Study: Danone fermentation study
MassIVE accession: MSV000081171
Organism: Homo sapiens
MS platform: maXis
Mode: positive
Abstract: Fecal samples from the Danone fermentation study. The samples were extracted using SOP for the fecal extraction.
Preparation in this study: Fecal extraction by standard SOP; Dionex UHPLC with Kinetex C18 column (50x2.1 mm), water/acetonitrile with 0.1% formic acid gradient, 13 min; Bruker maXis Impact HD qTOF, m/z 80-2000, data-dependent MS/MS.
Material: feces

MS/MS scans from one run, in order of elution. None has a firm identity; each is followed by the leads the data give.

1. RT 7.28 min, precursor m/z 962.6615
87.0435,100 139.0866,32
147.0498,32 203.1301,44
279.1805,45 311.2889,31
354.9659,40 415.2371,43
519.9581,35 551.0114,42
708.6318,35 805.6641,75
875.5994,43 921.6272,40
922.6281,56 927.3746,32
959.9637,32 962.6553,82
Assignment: Small ions: 139.0866 C7H11N2O+, 87.0435 C4H7O2+. Formula: undetermined. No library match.

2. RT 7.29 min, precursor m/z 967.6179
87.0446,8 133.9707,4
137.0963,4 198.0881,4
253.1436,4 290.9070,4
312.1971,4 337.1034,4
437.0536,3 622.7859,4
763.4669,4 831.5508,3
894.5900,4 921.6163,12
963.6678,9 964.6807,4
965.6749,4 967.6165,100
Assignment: Small ions: 137.0963 C9H13O+, 87.0446 C4H7O2+. Formula: undetermined. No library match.

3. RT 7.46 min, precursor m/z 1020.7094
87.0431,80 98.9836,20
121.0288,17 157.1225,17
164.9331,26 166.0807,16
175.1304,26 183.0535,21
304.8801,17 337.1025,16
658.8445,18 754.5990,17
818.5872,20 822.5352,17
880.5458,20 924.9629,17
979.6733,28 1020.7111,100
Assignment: Small ions: 157.1225 C9H17O2+, 87.0431 C4H7O2+. Formula: undetermined. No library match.

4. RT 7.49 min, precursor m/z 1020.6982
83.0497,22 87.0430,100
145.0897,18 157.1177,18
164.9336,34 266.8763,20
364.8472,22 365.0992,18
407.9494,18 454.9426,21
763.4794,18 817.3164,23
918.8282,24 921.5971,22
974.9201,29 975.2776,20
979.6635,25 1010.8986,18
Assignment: Small ions: 87.0430 C4H7O2+, 83.0497 C5H7O+. Formula: undetermined. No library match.

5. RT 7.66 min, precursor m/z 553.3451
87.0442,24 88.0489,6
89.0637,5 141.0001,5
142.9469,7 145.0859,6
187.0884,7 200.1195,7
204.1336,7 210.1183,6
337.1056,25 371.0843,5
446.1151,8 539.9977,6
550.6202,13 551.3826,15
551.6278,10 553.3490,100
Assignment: Small ions: 145.0859 C7H13O3+, 87.0442 C4H7O2+. Formula: undetermined. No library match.

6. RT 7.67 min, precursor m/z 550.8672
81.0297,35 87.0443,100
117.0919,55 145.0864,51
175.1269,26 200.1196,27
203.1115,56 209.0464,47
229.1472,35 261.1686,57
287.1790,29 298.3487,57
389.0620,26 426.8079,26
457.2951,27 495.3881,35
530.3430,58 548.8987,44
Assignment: Small ions: 145.0864 C7H13O3+, 87.0443 C4H7O2+. Formula: undetermined. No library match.

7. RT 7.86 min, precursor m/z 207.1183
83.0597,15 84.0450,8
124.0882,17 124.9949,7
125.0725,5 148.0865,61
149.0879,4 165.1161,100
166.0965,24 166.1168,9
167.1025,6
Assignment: Formula: undetermined. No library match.

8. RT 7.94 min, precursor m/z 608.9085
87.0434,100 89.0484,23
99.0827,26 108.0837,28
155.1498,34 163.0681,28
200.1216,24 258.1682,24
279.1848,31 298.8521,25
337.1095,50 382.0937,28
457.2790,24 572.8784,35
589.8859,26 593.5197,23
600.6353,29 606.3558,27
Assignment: Small ions: 87.0434 C4H7O2+. Formula: undetermined. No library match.

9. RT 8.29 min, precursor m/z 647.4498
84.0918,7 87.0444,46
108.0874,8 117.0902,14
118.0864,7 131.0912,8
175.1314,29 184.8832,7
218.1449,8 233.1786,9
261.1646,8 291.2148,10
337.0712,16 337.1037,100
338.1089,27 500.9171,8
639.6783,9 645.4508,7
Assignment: Small ions: 118.0864 C5H12NO2+, 87.0444 C4H7O2+. Formula: undetermined. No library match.

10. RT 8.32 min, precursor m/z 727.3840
108.0798,4 [C7H10N+] 115.0772,4
117.0891,6 135.8657,5
157.1253,4 176.1385,5 [C7H18N3O2+]
186.1259,8 [C11H17NNa+] 215.1085,5
249.2501,4 304.9685,5
337.1087,100 [C21H13N4O+] 338.1132,14
354.9369,5 496.2893,6
592.7972,5 694.7305,7
724.5139,6 725.4963,5
Assignment: Best ion formula, uncertain: C43H52N4NaO5+. Estimated probability 0.68.

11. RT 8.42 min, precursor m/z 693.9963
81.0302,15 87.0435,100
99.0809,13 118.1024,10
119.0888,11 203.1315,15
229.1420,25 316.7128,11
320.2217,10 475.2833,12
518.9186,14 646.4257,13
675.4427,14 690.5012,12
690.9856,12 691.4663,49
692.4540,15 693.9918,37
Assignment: Small ions: 99.0809 C6H11O+, 87.0435 C4H7O2+. Formula: undetermined. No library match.

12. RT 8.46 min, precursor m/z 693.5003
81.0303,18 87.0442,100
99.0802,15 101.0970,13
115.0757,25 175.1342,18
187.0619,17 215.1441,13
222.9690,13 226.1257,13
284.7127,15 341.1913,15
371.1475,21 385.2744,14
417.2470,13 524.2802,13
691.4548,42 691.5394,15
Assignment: Small ions: 115.0757 C6H11O2+, 87.0442 C4H7O2+. Formula: undetermined. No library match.

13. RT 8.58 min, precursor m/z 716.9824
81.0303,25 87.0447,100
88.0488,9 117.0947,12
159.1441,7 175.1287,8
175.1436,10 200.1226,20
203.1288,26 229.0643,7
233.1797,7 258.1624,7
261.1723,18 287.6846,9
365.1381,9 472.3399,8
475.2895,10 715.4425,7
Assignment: Small ions: 87.0447 C4H7O2+. Formula: undetermined. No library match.

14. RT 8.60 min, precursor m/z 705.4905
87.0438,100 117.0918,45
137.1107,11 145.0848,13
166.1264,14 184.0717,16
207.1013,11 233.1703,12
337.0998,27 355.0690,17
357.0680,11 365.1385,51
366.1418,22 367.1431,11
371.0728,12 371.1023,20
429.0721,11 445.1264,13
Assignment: Small ions: 87.0438 C4H7O2+. Formula: undetermined. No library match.

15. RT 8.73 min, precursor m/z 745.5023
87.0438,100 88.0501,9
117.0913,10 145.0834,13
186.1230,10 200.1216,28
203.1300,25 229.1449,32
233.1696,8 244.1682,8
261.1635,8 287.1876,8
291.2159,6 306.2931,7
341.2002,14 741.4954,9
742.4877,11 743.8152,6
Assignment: Small ions: 117.0913 C6H13O2+, 87.0438 C4H7O2+. Formula: undetermined. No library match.

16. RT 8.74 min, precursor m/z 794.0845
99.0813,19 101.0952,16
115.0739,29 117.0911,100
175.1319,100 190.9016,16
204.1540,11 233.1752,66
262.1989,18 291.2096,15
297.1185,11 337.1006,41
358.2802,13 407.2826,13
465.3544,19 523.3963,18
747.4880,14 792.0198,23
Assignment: Small ions: 117.0911 C6H13O2+. Formula: undetermined. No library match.

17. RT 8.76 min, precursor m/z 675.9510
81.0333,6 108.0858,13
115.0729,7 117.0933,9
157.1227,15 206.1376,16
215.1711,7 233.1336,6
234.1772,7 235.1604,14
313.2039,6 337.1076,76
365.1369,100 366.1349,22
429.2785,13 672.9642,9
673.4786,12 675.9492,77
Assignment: Small ions: 157.1227 C9H17O2+. Formula: undetermined. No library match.

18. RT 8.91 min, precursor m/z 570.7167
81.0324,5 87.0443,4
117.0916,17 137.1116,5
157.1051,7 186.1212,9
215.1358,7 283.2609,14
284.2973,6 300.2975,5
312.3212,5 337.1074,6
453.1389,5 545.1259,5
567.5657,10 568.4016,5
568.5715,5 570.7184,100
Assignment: Small ions: 117.0916 C6H13O2+, 87.0443 C4H7O2+. Formula: undetermined. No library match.

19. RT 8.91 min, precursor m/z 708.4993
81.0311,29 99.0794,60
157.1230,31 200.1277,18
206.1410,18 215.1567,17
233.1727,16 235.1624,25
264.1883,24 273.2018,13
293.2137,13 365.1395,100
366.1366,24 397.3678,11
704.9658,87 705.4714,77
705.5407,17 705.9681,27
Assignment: Small ions: 157.1230 C9H17O2+. Formula: undetermined. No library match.

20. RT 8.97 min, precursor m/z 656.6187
190.9040,10 252.2684,8 [C17H34N+]
264.2691,13 [C18H34N+] 265.2535,11 [C18H33O+]
282.2801,24 [C18H36NO+] 300.2923,15
318.3044,4 319.2145,4
337.0974,6 339.1173,4
356.3506,6 [C22H46NO2+] 620.5880,10
621.6001,5 638.6108,33 [C40H80NO4+]
639.6128,16 640.6096,6
653.7715,6 656.6213,100 [C40H82NO5+ precursor]
Assignment: C40H82NO5+; most likely C40H81NO5 as [M+H]+. No structure assigned. Class: Sphingolipids. Estimated probability 0.84.

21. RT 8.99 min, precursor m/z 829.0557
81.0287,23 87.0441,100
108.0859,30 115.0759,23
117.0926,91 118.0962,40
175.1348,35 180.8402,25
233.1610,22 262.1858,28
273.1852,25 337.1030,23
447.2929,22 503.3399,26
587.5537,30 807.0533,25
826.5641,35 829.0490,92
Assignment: Small ions: 115.0759 C6H11O2+, 87.0441 C4H7O2+. Formula: undetermined. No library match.

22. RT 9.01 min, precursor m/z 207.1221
124.0846,14 125.0884,6
148.0882,33 149.0880,4
150.0629,3 165.1129,67 [C8H13N4+]
166.0981,19 [C8H12N3O+] 207.1236,100 [C10H15N4O+ precursor]
Assignment: C10H15N4O+; most likely C10H14N4O as [M+H]+. No structure assigned. Estimated probability 0.81.

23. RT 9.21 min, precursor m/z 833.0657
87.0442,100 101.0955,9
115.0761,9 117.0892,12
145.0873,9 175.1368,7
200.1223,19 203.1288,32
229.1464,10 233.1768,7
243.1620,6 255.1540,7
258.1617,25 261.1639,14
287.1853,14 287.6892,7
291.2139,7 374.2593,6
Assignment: Small ions: 115.0761 C6H11O2+, 87.0442 C4H7O2+. Formula: undetermined. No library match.

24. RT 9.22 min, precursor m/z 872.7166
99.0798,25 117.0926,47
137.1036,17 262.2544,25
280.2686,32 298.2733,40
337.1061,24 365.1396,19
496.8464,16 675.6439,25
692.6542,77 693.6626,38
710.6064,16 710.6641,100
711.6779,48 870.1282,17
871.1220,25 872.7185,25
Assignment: C50H98NO10+; most likely C50H97NO10 as [M+H]+. No structure assigned.

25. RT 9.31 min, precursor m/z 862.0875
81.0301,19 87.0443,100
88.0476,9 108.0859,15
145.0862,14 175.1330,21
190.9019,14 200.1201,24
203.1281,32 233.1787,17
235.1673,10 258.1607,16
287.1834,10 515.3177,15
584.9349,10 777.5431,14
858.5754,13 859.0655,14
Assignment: Small ions: 145.0862 C7H13O3+, 87.0443 C4H7O2+. Formula: undetermined. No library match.
